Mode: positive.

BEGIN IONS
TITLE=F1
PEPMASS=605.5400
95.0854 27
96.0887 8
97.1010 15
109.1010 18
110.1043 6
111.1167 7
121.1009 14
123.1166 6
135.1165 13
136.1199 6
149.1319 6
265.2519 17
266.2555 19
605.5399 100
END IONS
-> Low-mass fragments fit 149.1319 C11H17+, 135.1165 C10H15+, 123.1166 C9H15+, 121.1009 C9H13+, 111.1167 C8H15+, 109.1010 C8H13+, 97.1010 C7H13+, 95.0854 C7H11+. Elutes at 50.7 min.

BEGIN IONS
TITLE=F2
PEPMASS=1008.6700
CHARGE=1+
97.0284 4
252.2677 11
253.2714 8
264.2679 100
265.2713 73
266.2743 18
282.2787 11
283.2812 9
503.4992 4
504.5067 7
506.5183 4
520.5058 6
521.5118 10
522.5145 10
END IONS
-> Tentatively iGb3Cer d18:1/16:0, CCCCCCCCCCCCCC=CC(O)C(COC1OC(CO)C(OC2OC(CO)C(O)C(OC3OC(CO)C(O)C(O)C3O)C2O)C(O)C1O)NC(=O)CCCCCCCCCCCCCCC or a related isomer (C52H97NO18, [M+H-H2O]+). The selected precursor is its M+2 isotope peak. Confidence 0.50. Elutes at 50.5 min.

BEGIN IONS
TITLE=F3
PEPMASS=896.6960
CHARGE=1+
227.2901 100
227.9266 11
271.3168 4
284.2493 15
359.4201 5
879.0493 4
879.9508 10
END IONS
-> Tentative composition C48H98NO13+. A better scan would help confirm this. Much of the strong signal is not assigned to this ion. Elutes at 50.5 min.

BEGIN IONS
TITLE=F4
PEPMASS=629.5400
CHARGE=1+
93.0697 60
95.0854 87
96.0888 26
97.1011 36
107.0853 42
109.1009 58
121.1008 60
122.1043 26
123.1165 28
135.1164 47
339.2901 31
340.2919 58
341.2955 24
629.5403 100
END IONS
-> Low-mass fragments fit 135.1164 C10H15+, 123.1165 C9H15+, 121.1008 C9H13+, 109.1009 C8H13+, 107.0853 C8H11+, 97.1011 C7H13+, 95.0854 C7H11+, 93.0697 C7H9+. Elutes at 50.7 min.

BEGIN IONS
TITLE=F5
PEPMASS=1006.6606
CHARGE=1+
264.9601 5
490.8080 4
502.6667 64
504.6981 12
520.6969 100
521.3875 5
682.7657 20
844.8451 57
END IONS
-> The ion is C52H96NO17+. A better scan would help confirm this. Much of the strong signal is not assigned to this ion. Elutes at 50.4 min.

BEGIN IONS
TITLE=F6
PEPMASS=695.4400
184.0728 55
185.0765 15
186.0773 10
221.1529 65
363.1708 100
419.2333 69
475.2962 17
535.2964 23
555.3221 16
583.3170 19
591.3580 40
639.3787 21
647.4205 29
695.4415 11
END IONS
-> Losses from the precursor: C4H8 to 639.3787. Elutes at 50.3 min.

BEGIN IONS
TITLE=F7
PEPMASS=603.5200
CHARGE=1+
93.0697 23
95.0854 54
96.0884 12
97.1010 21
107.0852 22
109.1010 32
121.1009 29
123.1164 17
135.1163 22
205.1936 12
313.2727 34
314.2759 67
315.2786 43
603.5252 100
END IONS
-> Low-mass fragments fit 135.1163 C10H15+, 123.1164 C9H15+, 121.1009 C9H13+, 109.1010 C8H13+, 107.0852 C8H11+, 97.1010 C7H13+, 95.0854 C7H11+, 93.0697 C7H9+. Elutes at 50.2 min.

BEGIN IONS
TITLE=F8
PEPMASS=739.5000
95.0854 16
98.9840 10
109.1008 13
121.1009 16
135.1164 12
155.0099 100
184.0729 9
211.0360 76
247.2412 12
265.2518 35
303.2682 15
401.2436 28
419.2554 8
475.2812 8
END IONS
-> Tentative formulas, best first: C40H72N2O8P+ (97% of fragment height). Low-mass fragments fit 135.1164 C10H15+, 121.1009 C9H13+, 109.1008 C8H13+, 95.0854 C7H11+. Elutes at 50.1 min.

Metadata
Source: Homo sapiens
Acquired on: LTQ Orbitrap Velos
Run details: material: primary human airway epithelial cells; time: 36 h; method: lipidomics LC-MS/MS positive mode, HSS T3 column, LTQ Orbitrap Velos; treatment: icMERS-CoV infection
Study: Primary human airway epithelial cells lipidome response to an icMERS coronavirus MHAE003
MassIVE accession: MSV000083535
